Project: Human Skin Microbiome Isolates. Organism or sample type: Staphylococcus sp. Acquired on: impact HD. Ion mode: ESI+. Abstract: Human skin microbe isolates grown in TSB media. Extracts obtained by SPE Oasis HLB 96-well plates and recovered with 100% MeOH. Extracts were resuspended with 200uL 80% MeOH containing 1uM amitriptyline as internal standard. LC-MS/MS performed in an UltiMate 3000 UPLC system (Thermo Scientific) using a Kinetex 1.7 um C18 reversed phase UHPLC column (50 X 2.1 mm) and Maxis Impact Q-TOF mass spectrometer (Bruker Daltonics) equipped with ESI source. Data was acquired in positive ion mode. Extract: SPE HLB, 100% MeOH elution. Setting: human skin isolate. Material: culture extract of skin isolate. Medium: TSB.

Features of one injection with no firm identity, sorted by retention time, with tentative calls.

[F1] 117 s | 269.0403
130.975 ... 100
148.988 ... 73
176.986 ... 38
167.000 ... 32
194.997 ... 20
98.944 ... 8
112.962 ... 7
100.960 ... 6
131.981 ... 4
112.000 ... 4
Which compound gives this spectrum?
Likely inorganic or metal-containing ion. Estimated probability 0.80.

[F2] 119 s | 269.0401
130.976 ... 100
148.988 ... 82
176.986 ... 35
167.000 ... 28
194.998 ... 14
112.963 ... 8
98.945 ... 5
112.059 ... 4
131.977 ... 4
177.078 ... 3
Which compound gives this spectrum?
Likely inorganic or metal-containing ion. Estimated probability 0.80.

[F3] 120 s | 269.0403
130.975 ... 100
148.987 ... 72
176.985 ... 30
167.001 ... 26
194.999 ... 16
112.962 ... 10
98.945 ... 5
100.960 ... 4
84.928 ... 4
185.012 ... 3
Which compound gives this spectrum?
Likely inorganic or metal-containing ion. Estimated probability 0.80.

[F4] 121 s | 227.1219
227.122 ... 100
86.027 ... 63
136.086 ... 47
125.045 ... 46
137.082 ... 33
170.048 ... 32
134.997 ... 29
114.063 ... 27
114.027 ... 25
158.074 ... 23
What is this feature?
No formula scored well. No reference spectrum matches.

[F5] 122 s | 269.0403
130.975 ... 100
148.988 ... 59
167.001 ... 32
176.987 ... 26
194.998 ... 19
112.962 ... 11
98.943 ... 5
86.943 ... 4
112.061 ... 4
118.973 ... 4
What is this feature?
Likely inorganic or metal-containing ion. Estimated probability 0.80.

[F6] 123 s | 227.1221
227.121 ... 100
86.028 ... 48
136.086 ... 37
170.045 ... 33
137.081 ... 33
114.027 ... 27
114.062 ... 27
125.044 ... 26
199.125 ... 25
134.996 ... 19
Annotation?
Possibly a dimer of the ion at 114.062. No formula scored well. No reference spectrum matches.

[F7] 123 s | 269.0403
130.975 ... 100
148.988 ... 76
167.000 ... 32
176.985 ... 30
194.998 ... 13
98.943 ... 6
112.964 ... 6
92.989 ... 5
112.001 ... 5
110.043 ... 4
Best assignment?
Likely inorganic or metal-containing ion. Estimated probability 0.80.

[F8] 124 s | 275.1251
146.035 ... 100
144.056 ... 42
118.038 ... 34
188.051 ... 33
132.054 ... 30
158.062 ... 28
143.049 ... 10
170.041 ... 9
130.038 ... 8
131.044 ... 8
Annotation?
By mass alone: 144.056 C8H6N3+. No formula scored well. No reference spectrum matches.

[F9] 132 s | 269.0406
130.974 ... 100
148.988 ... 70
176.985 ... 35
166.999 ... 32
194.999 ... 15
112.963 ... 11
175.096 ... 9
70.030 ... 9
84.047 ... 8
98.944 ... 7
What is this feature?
Likely inorganic or metal-containing ion. Estimated probability 0.80.

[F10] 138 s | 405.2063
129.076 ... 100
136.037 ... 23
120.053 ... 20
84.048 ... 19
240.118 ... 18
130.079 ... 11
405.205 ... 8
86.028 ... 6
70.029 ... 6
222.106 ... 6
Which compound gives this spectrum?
Reads as magnesium adduct ion (MgC14H34N2O8Na+). Estimated probability 0.58.

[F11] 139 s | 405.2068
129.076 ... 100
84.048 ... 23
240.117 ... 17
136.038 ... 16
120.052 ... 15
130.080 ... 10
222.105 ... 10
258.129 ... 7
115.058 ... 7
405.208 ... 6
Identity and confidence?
Reads as magnesium adduct ion (MgC14H34N2O8Na+). Estimated probability 0.58.

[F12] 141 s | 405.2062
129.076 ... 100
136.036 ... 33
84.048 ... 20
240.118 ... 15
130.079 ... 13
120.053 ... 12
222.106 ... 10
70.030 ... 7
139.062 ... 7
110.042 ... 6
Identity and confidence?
Reads as magnesium adduct ion (MgC14H34N2O8Na+). Estimated probability 0.58.

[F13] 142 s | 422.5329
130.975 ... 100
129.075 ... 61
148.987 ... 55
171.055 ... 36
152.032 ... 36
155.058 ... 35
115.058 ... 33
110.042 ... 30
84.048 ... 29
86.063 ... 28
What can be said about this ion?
Likely inorganic or metal-containing ion. This scan alone may not settle the call. Estimated probability 0.78.

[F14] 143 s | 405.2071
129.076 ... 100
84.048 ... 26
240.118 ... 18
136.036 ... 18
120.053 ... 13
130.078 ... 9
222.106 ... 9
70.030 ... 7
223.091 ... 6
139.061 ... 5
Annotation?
Reads as magnesium adduct ion (MgC14H34N2O8Na+). Estimated probability 0.58.

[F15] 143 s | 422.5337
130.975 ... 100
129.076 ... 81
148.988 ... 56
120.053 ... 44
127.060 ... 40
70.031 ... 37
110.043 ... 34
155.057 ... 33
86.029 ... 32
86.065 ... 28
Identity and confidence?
Likely inorganic or metal-containing ion. This scan alone may not settle the call. Estimated probability 0.72.

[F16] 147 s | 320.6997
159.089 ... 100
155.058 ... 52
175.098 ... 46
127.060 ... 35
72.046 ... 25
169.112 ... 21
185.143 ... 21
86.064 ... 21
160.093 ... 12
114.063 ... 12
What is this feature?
No formula scored well. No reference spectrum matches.

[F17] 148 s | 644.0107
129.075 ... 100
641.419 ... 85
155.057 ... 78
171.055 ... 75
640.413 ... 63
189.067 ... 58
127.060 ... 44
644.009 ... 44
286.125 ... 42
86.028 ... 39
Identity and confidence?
No formula scored well. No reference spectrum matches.

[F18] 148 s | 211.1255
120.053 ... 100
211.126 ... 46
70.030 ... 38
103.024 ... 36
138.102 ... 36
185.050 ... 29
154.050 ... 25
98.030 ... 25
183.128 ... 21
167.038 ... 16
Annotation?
No formula scored well. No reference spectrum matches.

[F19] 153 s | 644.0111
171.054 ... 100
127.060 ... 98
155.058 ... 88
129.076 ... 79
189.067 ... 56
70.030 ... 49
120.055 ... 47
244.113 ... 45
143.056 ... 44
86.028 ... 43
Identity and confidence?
No formula scored well. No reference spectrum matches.

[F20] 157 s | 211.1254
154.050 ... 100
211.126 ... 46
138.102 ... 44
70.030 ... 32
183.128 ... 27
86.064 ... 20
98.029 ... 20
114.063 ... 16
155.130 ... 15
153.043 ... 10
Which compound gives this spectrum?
No formula scored well. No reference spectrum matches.

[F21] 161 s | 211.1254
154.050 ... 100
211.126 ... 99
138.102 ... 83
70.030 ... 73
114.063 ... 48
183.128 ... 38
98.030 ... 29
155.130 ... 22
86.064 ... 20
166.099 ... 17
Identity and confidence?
No formula scored well. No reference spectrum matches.

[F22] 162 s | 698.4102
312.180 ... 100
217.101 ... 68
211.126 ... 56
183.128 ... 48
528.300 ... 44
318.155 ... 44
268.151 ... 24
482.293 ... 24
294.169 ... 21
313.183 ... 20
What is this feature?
No formula scored well. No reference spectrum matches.

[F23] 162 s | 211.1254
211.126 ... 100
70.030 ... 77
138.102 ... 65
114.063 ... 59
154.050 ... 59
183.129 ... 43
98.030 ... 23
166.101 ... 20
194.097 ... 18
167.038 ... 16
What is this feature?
No formula scored well. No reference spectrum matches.

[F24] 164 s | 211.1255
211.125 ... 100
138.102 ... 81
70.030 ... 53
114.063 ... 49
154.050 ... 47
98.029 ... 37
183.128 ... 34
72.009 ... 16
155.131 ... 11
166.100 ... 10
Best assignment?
No formula scored well. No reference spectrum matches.

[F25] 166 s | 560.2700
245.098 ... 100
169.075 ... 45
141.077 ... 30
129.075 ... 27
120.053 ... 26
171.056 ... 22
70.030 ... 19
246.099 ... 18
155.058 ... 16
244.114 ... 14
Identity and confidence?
By mass alone: 141.077 C5H9N4O+. No formula scored well. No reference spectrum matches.

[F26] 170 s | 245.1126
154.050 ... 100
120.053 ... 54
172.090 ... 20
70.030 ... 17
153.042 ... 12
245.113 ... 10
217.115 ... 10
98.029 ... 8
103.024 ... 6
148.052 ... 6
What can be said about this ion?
Precursor loses C3H9NO2 to 154.050. By mass alone: 154.050 C7H8NO3+. No formula scored well. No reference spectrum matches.

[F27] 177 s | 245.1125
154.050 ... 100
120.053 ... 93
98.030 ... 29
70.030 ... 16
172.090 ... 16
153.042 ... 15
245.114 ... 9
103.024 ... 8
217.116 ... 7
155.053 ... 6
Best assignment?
Precursor loses C3H9NO2 to 154.050. By mass alone: 154.050 C7H8NO3+. No formula scored well. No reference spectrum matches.

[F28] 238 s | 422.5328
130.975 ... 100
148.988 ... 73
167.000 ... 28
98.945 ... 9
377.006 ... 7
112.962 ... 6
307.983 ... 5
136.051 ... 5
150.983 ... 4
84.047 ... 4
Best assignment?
Likely inorganic or metal-containing ion. Estimated probability 0.80.

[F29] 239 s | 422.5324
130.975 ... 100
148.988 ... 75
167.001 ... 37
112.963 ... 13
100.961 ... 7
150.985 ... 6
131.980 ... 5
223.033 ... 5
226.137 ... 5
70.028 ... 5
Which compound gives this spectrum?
Likely inorganic or metal-containing ion. Estimated probability 0.80.

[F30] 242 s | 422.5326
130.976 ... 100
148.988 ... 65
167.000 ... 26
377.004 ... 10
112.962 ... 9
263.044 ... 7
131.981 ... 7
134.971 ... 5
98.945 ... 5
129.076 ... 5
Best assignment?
Likely inorganic or metal-containing ion. Estimated probability 0.80.
